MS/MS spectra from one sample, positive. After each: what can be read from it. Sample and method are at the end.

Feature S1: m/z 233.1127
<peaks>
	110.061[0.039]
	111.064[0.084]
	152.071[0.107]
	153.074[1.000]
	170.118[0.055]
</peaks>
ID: Small ions: 170.118 C9H16NO2+. The spectrum may be mixed. Eluted at 1.7 min. Energy setting: 30.

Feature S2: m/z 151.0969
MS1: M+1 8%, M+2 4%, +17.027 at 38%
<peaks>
	89.060[1.000] [C4H9O2+ (*CCOCCO)]
	107.071[0.034]
</peaks>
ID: [M+H]+ of C6H14O4, probably Triethylene glycol, OCCOCCOCCO. Class: Organooxygen compounds. Estimated probability 0.81. Eluted at 1.8 min. Energy setting: 30.
Ranked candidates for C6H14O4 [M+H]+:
- Triethylene glycol, OCCOCCOCCO: 0.81
- something else: 0.19

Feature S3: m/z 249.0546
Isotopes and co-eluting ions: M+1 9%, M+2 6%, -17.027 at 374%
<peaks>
	152.071[1.000] [C8H10NO2+ loss of H3NO3S]
	232.028[0.998] [C8H10NO5S+ loss of NH3]
</peaks>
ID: Composition C8H13N2O5S+; not identified further. Estimated probability 1.00. Eluted at 1.8 min. Energy setting: 30.
Ranked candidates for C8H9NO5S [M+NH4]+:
- Paracetamol sulfate, CC(=O)Nc1ccc(OS(=O)(=O)O)cc1: 0.30
- something else: 0.70

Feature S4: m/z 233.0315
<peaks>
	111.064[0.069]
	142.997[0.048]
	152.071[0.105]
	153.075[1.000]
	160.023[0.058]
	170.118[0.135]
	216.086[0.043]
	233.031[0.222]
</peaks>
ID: Composition C8H10NO5S+; not identified further. What was isolated is the M+1 isotope of that ion. The spectrum may be mixed. Eluted at 1.8 min. Energy setting: 30.

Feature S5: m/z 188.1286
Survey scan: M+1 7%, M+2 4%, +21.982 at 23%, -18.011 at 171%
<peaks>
	83.086[0.101] [C6H11+]
	97.101[0.118] [C7H13+ loss of C2H5NO3]
	107.086[0.170] [C8H11+ loss of CH7NO3]
	110.024[0.140]
	124.112[0.050] [C8H14N+ loss of CH2O2 + H2O]
	125.097[0.210] [C8H13O+ loss of CH5NO2]
	135.080[0.183] [C9H11O+ loss of 2 H2O + NH3]
	142.123[0.169] [C8H16NO+ loss of CH2O2]
	153.091[0.152] [C9H13O2+ loss of H2O + NH3]
	170.118[1.000] [C9H16NO2+ loss of H2O]
	171.101[0.030]
	188.128[0.031] [C9H18NO3+ (precursor)]
</peaks>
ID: [M+H]+ of C9H17NO3; best candidate, uncertain: 9-amino-9-oxononanoic acid, NC(=O)CCCCCCCC(=O)O. Class: Fatty Acyls. Estimated probability 0.51. Eluted at 1.8 min. Energy setting: 30.
Ranked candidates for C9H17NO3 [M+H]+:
- 9-amino-9-oxononanoic acid, NC(=O)CCCCCCCC(=O)O: 0.51
- 8-amino-7-oxononanoic acid, CC(N)C(=O)CCCCCC(=O)O: 0.07
- 8-amino-2-methyl-8-oxooctanoic acid, CC(CCCCCC(N)=O)C(=O)O: 0.05
- something else: 0.37

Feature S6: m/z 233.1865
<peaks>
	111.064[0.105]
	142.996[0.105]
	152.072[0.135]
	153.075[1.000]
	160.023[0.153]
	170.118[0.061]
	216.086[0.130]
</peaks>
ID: Tentative composition C11H25N2O3+. This scan alone may not settle the call. Some main peaks are unassigned, so the spectrum may be mixed. The spectrum may be mixed. Eluted at 1.8 min. Energy setting: 30.

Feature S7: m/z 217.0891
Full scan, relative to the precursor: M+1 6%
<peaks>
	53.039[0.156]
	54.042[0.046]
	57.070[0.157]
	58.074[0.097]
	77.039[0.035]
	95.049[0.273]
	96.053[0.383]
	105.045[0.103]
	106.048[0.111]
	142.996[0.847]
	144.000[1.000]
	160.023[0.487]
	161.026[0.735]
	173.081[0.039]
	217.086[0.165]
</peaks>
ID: Probably not a sample metabolite as such: magnesium adduct ion, MgC4H16N3O4Na+. Estimated probability 0.55. Eluted at 1.8 min. Energy setting: 30.

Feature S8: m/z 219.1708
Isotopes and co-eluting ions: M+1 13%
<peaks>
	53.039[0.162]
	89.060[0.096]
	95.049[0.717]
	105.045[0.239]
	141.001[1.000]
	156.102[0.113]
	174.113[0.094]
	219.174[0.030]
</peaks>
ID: Small ions: 174.113 C8H16NO3+, 89.060 C4H9O2+, 53.039 C4H5+. Eluted at 1.8 min. Energy setting: 30.

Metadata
Sample origin: Homo sapiens
Instrument: Thermo Q Exactive Plus Orbitrap
Method: HILIC, positive mode
Material: jejunum lumen supernatant
Time: time point 6
Sample: factor: Time point 6
Dataset: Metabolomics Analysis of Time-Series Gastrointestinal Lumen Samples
